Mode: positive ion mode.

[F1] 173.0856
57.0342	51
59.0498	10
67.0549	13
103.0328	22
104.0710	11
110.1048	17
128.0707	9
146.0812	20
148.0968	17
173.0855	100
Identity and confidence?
Best ion formula, uncertain: C6H13N4S+. This spectrum alone may not be enough to confirm it. Retention time: 139 s.

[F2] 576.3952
57.0705	10	C4H9+
74.0970	100
75.1004	5
87.0445	4	C4H7O2+
89.0603	26	C4H9O2+
103.0396	7	C4H7O3+
133.0860	14	C6H13O3+
177.1124	4
182.1904	12	C12H24N+
217.1315	12
Annotation?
Best ion formula, uncertain: C26H58NO12+. This spectrum alone may not be enough to confirm it. Retention time: 154 s.

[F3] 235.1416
55.9350	9
73.0653	10	C4H9O+ (C7H11N2NaO lost)
81.0706	12	C6H9+ (C5H11N2NaO2 lost)
93.0701	9	C7H9+ (C4H11N2NaO2 lost)
95.0861	13	C7H11+ (C4H9N2NaO2 lost)
119.0856	11	C9H11+ (C2H9N2NaO2 lost)
121.1010	9	C9H13+ (C2H7N2NaO2 lost)
135.0800	10	C9H11O+ (C2H9N2NaO lost)
213.9221	9
235.1424	100	C11H20N2NaO2+ precursor
Annotation?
Best ion formula, uncertain: C11H20N2NaO2+. Another ion of the same compound would help confirm this. Retention time: 166 s.

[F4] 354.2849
57.0706	8	C4H9+
73.0292	5	C3H5O2+
73.0474	9
73.0656	6	C4H9O+
74.0970	100
89.0602	31	C4H9O2+
91.0578	9
133.0861	14	C6H13O3+
195.1227	27	C8H19O5+ (C9H21NO lost)
285.0092	6
Best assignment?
Best ion formula, uncertain: C17H40NO6+. Retention time: 126 s.

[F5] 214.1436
56.0502	15	C3H6N+ (C8H14O3 lost)
84.0813	15	C5H10N+ (C6H10O3 lost)
95.0861	16	C7H11+ (C4H9NO3 lost)
99.0444	22	C5H7O2+ (C6H13NO lost)
109.1015	20	C8H13+ (C3H7NO3 lost)
115.0390	14	C5H7O3+ (C6H13N lost)
154.1226	100	C9H16NO+ (C2H4O2 lost)
155.1066	23	C9H15O2+ (C2H5NO lost)
159.0654	25
172.1330	26	C9H18NO2+ (C2H2O lost)
Best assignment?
C11H20NO3+; most likely C11H19NO3 as [M+H]+. No structure assigned. Retention time: 124 s.

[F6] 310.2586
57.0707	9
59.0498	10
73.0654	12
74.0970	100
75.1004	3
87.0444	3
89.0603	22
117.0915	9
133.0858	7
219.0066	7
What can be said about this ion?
Small ions: 89.0603 C4H9O2+, 74.0970 C4H12N+, 73.0654 C4H9O+. No formula scored well. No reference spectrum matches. Retention time: 123 s.

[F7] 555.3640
58.0658	100	C3H8N+
84.0813	91	C5H10N+
123.1170	40	C9H15+
140.1436	40	C9H18N+
159.0653	15	C7H11O4+
166.1591	27	C11H20N+
216.1231	52	C10H18NO4+
298.2017	48	C16H28NO4+
423.3234	17	C24H43N2O4+ (C5H8O4 lost)
555.3660	29	C29H51N2O8+ precursor
Best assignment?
C29H51N2O8+; most likely C29H50N2O8 as [M+H]+. No structure assigned. Retention time: 147 s.

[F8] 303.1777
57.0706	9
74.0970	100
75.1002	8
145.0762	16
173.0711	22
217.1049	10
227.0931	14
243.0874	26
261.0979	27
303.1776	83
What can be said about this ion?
Best ion formula, uncertain: C13H28NaO6+. Another ion of the same compound would help confirm this. Some main peaks are unassigned, so the spectrum may be mixed. Retention time: 128 s.

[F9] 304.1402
74.0970	29	C4H12N+
145.0760	15	C9H9N2+ (C5H9N3O3 lost)
157.0760	30	C10H9N2+ (C4H9N3O3 lost)
173.0709	13	C10H9N2O+ (C4H9N3O2 lost)
227.0926	100	C12H11N4O+ (C2H7NO2 lost)
228.0959	13
243.0869	10
245.1034	29	C12H13N4O2+ (C2H5NO lost)
261.0984	12	C12H13N4O3+ (C2H5N lost)
286.1295	12
What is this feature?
C14H18N5O3+; most likely C14H17N5O3 as [M+H]+. No structure assigned. Retention time: 142 s.

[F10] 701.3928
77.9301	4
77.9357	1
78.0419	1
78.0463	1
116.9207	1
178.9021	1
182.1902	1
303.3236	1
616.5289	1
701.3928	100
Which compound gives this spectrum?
Composition C30H62NaO16+; not identified further. Another ion of the same compound would help confirm this. Retention time: 158 s.

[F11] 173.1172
57.0342	56	C3H5O+ (C6H12O2 lost)
59.0498	13	C3H7O+ (C6H10O2 lost)
69.0705	100	C5H9+ (C4H8O3 lost)
73.0654	14	C4H9O+ (C5H8O2 lost)
97.0652	26	C6H9O+ (C3H8O2 lost)
104.0710	12
115.0756	18	C6H11O2+ (C3H6O lost)
146.0813	24
148.0968	22
173.1165	14	C9H17O3+ precursor
What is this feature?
C9H17O3+; most likely C9H16O3 as [M+H]+. No structure assigned. Retention time: 158 s.
Ranked candidates for C9H16O3 [M+H]+: 2,2-dimethyl-4-(prop-2-enoxymethyl)-1,3-dioxolane, C=CCOCC1COC(C)(C)O1, p=0.13; other, p=0.87

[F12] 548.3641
70.0657	4
73.0290	35	C3H5O2+
87.0442	10	C4H7O2+
89.0602	100	C4H9O2+
133.0860	44	C6H13O3+
177.1120	9	C8H17O4+
182.1906	28	C12H24N+
217.1708	29
303.3372	7
327.3318	4
Annotation?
Best ion formula, uncertain: C24H54NO12+. Likely class: Organooxygen compounds. Retention time: 154 s.

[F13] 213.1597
56.0502	8	C3H6N+ (C8H15NO2 lost)
67.0549	4
69.0705	4
109.1014	9	C8H13+ (C3H8N2O2 lost)
119.0856	4
137.0961	9	C9H13O+ (C2H8N2O lost)
154.1225	100	C9H16NO+ (C2H5NO lost)
155.1260	11
171.1490	19	C9H19N2O+ (C2H2O lost)
196.1332	5	C11H18NO2+ (NH3 lost)
Best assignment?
Best ion formula, uncertain: C11H21N2O2+. Retention time: 165 s.

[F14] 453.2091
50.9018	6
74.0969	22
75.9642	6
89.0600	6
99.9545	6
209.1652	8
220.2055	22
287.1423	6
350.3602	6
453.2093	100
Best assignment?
Best ion formula, uncertain: C18H38KO10+. Another ion of the same compound would help confirm this. Retention time: 130 s.

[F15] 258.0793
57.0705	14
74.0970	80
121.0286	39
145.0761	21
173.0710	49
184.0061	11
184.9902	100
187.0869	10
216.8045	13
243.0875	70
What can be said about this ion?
Small ions: 145.0761 C9H9N2+, 121.0286 C7H5O2+, 74.0970 C4H12N+, 57.0705 C4H9+. No formula scored well. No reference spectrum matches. Retention time: 130 s.

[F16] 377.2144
73.0289	6	C3H5O2+
80.0549	5
87.0444	4	C4H7O2+
89.0602	34	C4H9O2+
102.0677	6
120.0575	3
124.0810	3
133.0861	14	C6H13O3+
177.1121	3	C8H17O4+
377.2144	100	C16H34NaO8+ precursor
Best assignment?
Tentatively CCOCCOCCOCCOCCOCCOCCOCCO (C16H34O8, [M+Na]+). Another ion of the same compound would help confirm this. Retention time: 158 s.

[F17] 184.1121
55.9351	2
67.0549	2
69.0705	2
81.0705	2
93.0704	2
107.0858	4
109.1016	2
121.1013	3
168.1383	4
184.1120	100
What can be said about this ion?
Best ion formula, uncertain: C13H14N+. This spectrum alone may not be enough to confirm it. Retention time: 146 s.

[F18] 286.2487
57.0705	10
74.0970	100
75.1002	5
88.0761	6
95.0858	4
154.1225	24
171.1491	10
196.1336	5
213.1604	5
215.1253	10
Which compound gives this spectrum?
Small ions: 88.0761 C4H10NO+, 74.0970 C4H12N+, 57.0705 C4H9+. Tentative formulas, best first: C15H32N3O2+, score 0.15. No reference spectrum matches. Retention time: 166 s.

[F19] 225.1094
93.0703	24	C7H9+ (C3H9NaO4 lost)
95.0859	20	C7H11+ (C3H7NaO4 lost)
99.0443	19	C5H7O2+ (C5H11NaO2 lost)
107.0860	20	C8H11+ (C2H7NaO4 lost)
109.0651	18	C7H9O+ (C3H9NaO3 lost)
123.0804	18	C8H11O+ (C2H7NaO3 lost)
125.0599	21	C7H9O2+ (C3H9NaO2 lost)
149.0962	20	C10H13O+ (H5NaO3 lost)
168.1380	27
225.1096	100	C10H18NaO4+ precursor
What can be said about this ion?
Best ion formula, uncertain: C10H18NaO4+. This spectrum alone may not be enough to confirm it. Retention time: 130 s.

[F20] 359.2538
57.0704	6	C4H9+
62.0607	6	C2H8NO+
74.0970	100	C4H12N+
75.1002	6
102.0917	31	C5H12NO+
114.0915	7	C6H12NO+
123.1170	10	C9H15+
146.1174	25	C7H16NO2+
156.1017	9	C8H14NO2+
159.0650	14	C7H11O4+
Identity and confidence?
Best ion formula, uncertain: C18H35N2O5+. Another ion of the same compound would help confirm this. Retention time: 122 s.

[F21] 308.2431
57.0706	9	C4H9+
59.0498	13	C3H7O+
73.0654	7	C4H9O+
74.0971	100	C4H12N+
75.1004	4
89.0602	11	C4H9O2+
117.0912	5	C6H13O2+ (C9H21NO3 lost)
133.0862	2
220.8623	2
249.1563	3
Annotation?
Best ion formula, uncertain: C15H34NO5+. Retention time: 117 s.

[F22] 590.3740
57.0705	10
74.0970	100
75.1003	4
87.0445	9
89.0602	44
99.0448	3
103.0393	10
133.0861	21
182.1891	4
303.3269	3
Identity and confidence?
Tentative formulas, best first: C26H56NO13+, score 0.66. Assuming C26H56NO13+: main product ions: 133.0861 C6H13O3+, 103.0393 C4H7O3+, 89.0602 C4H9O2+, 87.0445 C4H7O2+, 57.0705 C4H9+. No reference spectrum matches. Retention time: 160 s.

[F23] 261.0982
81.0704	9	C6H9+ (C6H4N4O3 lost)
145.0760	26	C9H9N2+ (C3H4N2O3 lost)
147.0551	8	C8H7N2O+ (C4H6N2O2 lost)
159.0917	12	C10H11N2+ (C2H2N2O3 lost)
173.0709	70	C10H9N2O+ (C2H4N2O2 lost)
174.0744	10
187.0863	16	C11H11N2O+ (CH2N2O2 lost)
243.0875	100	C12H11N4O2+ (H2O lost)
244.0907	15
261.0987	11	C12H13N4O3+ precursor
Best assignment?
C12H13N4O3+; most likely C12H12N4O3 as [M+H]+. No structure assigned. Retention time: 146 s.

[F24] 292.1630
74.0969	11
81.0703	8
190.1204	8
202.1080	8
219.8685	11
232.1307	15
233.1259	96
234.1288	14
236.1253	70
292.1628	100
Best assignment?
Small ions: 81.0703 C6H9+, 74.0969 C4H12N+. No formula scored well. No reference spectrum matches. Retention time: 123 s.

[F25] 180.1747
72.9378	10
81.0704	100	C6H9+ (C6H13N lost)
83.0860	12	C6H11+ (C6H11N lost)
95.0860	12	C7H11+ (C5H11N lost)
100.1125	38	C6H14N+ (C6H8 lost)
113.9640	25
123.0807	20
137.0962	37
165.0911	32
180.1747	53	C12H22N+ precursor
Identity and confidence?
C12H22N+; most likely C12H21N as [M+H]+. No structure assigned. Retention time: 136 s.
Ranked candidates for C12H21N [M+H]+: CNC1C=CC2(C)CCCCC2C1 (in silico), p=0.04; 1-(cyclohexen-1-yl)-2,5-dimethylpyrrolidine, CC1CCC(C)N1C1=CCCCC1, p=0.03; rimantadine, CC(N)C12CC3CC(CC(C3)C1)C2, p=0.03; other, p=0.90

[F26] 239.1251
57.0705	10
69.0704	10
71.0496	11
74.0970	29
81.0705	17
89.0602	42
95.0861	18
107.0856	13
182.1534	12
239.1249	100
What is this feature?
Small ions: 95.0861 C7H11+, 89.0602 C4H9O2+, 81.0705 C6H9+, 74.0970 C4H12N+, 71.0496 C4H7O+, 69.0704 C5H9+, 57.0705 C4H9+. No formula scored well. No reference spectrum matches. Retention time: 144 s.

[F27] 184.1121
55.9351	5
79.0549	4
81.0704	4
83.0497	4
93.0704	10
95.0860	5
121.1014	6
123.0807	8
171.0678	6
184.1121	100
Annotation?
Best ion formula, uncertain: C13H14N+. This spectrum alone may not be enough to confirm it. Retention time: 123 s.

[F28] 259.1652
74.0970	48	C4H12N+ (C8H11NO4 lost)
95.0861	10	C7H11+ (C5H12N2O4 lost)
102.0554	9	C4H8NO2+ (C8H15NO2 lost)
140.1070	100	C8H14NO+ (C4H9NO3 lost)
141.1106	9
145.0761	13	C9H9N2+ (C3H14O4 lost)
158.1175	33	C8H16NO2+ (C4H7NO2 lost)
173.0710	37
182.1176	14	C10H16NO2+ (C2H7NO2 lost)
243.0875	59
Best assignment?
C12H23N2O4+; most likely C12H22N2O4 as [M+H]+. No structure assigned. Retention time: 117 s.
Ranked candidates for C12H22N2O4 [M+H]+: Lorbamate, CCCC(C)(COC(N)=O)COC(=O)NC1CC1, p=0.23; other, p=0.77

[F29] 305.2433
57.0706	12	C4H9+
74.0970	100	C4H12N+
107.0858	10	C8H11+ (C7H22N2O4 lost)
120.0558	12
145.0759	11
149.0598	15	C9H9O2+ (C6H24N2O2 lost)
173.0704	27
206.1172	10
243.0869	16
261.0978	16
Which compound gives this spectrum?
Best ion formula, uncertain: C15H33N2O4+. Another ion of the same compound would help confirm this. Retention time: 165 s.

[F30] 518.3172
74.0970	2
87.0446	13	C4H7O2+
89.0602	100	C4H9O2+
90.0633	3
103.0395	9	C4H7O3+
120.0574	3
131.0703	3
133.0860	45	C6H13O3+
177.1124	10	C8H17O4+
299.0615	2
Annotation?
C22H48NO12+; most likely C22H44O12 as [M+NH4]+. No structure assigned. Retention time: 149 s.
Ranked candidates: COC(=O)CCOCCOCCOCCOCCOCCOCCOCCOCCOCCO as [M+NH4]+, p=0.23; NOCCOCCOCCOCCOCCOCCOCCOCCOCCOCCOCCO as [M+H]+, p=0.22; other, p=0.55

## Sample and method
Source given for the study: environmental samples
MS platform: Q Exactive HF
Preparation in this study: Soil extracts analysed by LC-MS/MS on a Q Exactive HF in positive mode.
Setting: forest
Method: positive mode LC-MS/MS, Q Exactive HF
Material: forest soil
Title: Tuebingen Forest Soil Meta-Metabolome
Tags: Soil, Meta-Metabolome
